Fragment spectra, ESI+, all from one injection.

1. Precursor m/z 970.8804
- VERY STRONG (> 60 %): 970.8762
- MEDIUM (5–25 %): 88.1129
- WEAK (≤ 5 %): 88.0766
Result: Ion formula probably C62H116NO6+. This scan alone may not settle the call. Retention 629 s.

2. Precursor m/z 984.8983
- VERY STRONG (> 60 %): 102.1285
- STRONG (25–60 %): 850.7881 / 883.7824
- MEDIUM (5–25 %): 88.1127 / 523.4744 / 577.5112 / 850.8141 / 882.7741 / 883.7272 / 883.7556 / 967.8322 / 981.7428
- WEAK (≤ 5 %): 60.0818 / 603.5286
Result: Ion formula probably C63H118NO6+. Retention 631 s.

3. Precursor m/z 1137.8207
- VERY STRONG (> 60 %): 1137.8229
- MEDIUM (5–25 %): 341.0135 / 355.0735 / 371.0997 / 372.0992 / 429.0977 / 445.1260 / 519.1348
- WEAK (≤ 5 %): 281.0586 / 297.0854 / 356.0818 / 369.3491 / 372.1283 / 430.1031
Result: Reads as siloxane background ion. Retention 637 s.

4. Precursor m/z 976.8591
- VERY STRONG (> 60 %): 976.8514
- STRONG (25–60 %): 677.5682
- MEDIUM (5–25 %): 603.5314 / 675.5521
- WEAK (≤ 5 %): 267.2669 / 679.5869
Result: Ion formula probably C60H114NO8+. Retention 639 s.

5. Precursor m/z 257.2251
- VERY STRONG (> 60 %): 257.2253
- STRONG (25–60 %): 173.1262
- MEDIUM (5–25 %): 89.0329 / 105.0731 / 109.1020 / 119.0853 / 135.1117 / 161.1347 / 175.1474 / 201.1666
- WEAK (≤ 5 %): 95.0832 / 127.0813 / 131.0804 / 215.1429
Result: Low-mass fragments fit 119.0853 C9H11+, 109.1020 C8H13+. Retention 642 s.

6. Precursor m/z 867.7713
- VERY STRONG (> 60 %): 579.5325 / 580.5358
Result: Ion formula probably C55H104NaO5+. This ion alone may not settle the call. Retention 653 s.

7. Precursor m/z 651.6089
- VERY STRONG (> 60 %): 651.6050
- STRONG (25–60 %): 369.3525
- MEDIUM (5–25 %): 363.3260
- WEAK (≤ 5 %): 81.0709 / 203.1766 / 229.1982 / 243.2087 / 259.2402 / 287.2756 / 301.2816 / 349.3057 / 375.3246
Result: Tentatively the lipid CE 18:1 (C45H78O2, [M+H]+). Retention 656 s.

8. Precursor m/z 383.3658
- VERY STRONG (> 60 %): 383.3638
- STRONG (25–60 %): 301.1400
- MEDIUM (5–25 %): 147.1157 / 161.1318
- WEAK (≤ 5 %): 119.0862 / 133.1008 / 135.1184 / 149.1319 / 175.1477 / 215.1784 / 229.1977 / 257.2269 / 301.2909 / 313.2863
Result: Low-mass fragments fit 161.1318 C12H17+, 133.1008 C10H13+, 119.0862 C9H11+. Retention 665 s.

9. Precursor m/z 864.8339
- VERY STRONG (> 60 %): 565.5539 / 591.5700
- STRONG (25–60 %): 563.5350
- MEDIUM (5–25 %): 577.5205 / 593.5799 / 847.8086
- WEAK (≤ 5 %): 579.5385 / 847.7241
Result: Neutral losses: NH3 to 847.8086. Ion formula probably C55H110NO5+. Retention 671 s.

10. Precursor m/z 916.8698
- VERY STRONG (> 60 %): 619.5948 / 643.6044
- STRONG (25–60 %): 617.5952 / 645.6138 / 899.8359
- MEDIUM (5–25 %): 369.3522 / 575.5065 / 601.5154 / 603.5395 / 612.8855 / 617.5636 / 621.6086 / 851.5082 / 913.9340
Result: Composition C59H114NO5+; not identified further. This scan alone may not settle the call. Retention 674 s.

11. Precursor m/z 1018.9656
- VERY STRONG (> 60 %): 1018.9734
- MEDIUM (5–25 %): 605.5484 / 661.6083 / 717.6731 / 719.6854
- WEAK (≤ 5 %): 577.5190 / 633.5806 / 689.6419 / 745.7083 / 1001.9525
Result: Composition C65H128NO6+; not identified further. Likely class: Glycerolipids. Retention 726 s.

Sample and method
Study design: Aedes albopictus were reared under short-day (diapause-inducing) or long-day (diapause-averting) photoperiod. Eggs were snap-frozen 11 days after oviposition. The study compares metabolomic and lipidomic profiles of diapausing and non-diapausing eggs.
Run details: method: QTOF positive mode; run type: standard; material: pooled human plasma standard
Study: Metabolomics Workbench ST000722 - GNPS - Metabolomics of Diapause in Aedes albopictus
